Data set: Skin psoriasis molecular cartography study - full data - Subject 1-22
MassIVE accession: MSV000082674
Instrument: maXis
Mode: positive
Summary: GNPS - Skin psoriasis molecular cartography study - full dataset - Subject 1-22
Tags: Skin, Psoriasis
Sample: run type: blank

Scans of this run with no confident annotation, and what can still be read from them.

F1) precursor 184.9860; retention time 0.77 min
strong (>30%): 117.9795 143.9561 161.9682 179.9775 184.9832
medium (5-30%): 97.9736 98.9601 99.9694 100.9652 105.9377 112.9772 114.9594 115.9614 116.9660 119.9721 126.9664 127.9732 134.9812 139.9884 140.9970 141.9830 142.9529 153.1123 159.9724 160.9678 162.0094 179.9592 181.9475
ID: Likely inorganic or metal-containing ion. A better scan would help confirm this.

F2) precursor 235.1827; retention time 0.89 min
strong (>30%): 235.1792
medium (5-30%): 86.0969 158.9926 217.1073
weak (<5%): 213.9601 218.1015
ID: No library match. Ranked ion formulas (unconfirmed): C11H27N2OS+ (41% of fragment height). Low-mass fragments fit 86.0969 C5H12N+. Often a marker: 86.0969 (leucine or isoleucine immonium); isomers are possible.

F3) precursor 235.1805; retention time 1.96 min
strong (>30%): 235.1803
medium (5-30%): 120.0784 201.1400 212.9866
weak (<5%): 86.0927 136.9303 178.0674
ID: Ion C14H23N2O+, likely [M+H]+ of C14H22N2O; structure open.

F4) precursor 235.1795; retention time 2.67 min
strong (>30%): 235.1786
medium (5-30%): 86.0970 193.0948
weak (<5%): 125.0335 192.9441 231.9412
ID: Ion C14H23N2O+, likely [M+H]+ of C14H22N2O; structure open.
Peaks: 86.0970 = C5H12N+; 235.1786 = precursor

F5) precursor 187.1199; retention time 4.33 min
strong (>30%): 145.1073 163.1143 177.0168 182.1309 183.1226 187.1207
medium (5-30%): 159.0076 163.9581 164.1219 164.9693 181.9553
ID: Tentative composition C10H16N2Na+. This ion alone may not settle the call. Much of the strong signal is not assigned to this ion.

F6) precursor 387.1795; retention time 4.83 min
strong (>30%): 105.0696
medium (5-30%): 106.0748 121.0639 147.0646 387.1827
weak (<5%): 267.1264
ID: Tentatively Cc1ccc(C2OC3COC(c4ccc(C)cc4)OC3C(C(O)CO)O2)cc1 (C22H26O6, [M+H]+).
Peaks: 105.0696 = C8H9+; 121.0639 = C8H9O+; 147.0646 = C6H11O4+; 387.1827 = precursor
Ranked candidates for C22H26O6 [M+H]+: Cc1ccc(C2OC3COC(c4ccc(C)cc4)OC3C(C(O)CO)O2)cc1: 0.50; Cc1ccc(C2OCC(C3OC(c4ccc(C)cc4)OC3C(O)CO)O2)cc1: 0.05; Cc1ccc(C2OCC(C(O)C(O)C3COC(c4ccc(C)cc4)O3)O2)cc1: 0.04; other: 0.41

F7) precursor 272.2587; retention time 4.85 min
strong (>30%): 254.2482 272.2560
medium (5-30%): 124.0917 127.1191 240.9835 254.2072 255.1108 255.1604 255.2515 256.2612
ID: Composition C16H34NO2+; not identified further. A better scan would help confirm this.

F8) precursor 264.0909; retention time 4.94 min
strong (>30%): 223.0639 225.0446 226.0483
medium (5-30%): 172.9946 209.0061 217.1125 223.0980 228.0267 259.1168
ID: Likely siloxane background ion.

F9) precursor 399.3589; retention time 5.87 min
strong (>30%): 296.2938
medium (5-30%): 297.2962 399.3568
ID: Likely pendecamaine, CCCCCCCCCCCCCCCC(=O)NCCC[N+](C)(C)CC(=O)[O-] or a close isomer (C23H46N2O3, [M+H]+). A better scan would help confirm this.
Peaks: 296.2938 = C19H38NO+; 399.3568 = precursor
Ranked candidates for C23H46N2O3 [M+H]+: pendecamaine, CCCCCCCCCCCCCCCC(=O)NCCC[N+](C)(C)CC(=O)[O-]: 0.75; other: 0.25

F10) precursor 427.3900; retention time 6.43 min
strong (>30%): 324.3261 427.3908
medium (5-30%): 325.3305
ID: [M+H]+ of C25H50N2O3; a weak lead is carboxymethyl-dimethyl-[3-(octadecanoylamino)propyl]azanium, CCCCCCCCCCCCCCCCCC(=O)NCCC[N+](C)(C)CC(=O)[O-] or something close to it.
Peaks: 324.3261 = C21H42NO+; 427.3908 = precursor
Ranked candidates for C25H50N2O3 [M+H]+: carboxymethyl-dimethyl-[3-(octadecanoylamino)propyl]azanium, CCCCCCCCCCCCCCCCCC(=O)NCCC[N+](C)(C)CC(=O)[O-]: 0.69; CC(C)CCCCCCCCCCCCCCC(=O)NCCC[N+](C)(C)CC(=O)[O-]: 0.06; other: 0.25

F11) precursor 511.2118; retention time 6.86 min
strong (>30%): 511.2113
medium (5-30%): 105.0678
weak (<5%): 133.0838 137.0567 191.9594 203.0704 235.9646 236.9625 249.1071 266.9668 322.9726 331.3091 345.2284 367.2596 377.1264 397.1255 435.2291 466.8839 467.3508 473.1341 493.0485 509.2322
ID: Tentative composition C30H32NaO6+. This ion alone may not settle the call.

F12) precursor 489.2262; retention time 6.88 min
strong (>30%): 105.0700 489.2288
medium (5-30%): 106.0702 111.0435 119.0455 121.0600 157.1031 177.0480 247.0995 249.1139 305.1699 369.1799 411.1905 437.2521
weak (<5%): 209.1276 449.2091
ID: Tentative composition C30H33O6+. This ion alone may not settle the call.
Peaks: 105.0700 = C8H9+; 111.0435 = C6H7O2+; 489.2288 = precursor

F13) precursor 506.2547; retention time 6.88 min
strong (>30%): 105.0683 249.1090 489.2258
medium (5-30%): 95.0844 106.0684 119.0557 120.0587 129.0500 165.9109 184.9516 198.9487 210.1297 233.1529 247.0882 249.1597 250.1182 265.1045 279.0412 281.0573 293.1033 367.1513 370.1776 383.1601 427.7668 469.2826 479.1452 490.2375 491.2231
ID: Tentative composition C30H36NO6+. A better scan would help confirm this. Much of the strong signal is not assigned to this ion.

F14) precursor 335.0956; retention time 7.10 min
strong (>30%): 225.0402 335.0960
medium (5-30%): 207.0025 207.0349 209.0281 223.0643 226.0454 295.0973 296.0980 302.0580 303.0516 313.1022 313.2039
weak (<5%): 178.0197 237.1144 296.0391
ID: Likely siloxane background ion.

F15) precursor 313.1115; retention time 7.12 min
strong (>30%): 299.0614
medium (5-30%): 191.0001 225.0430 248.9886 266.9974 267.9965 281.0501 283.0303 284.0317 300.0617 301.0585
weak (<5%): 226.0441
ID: Likely siloxane background ion.
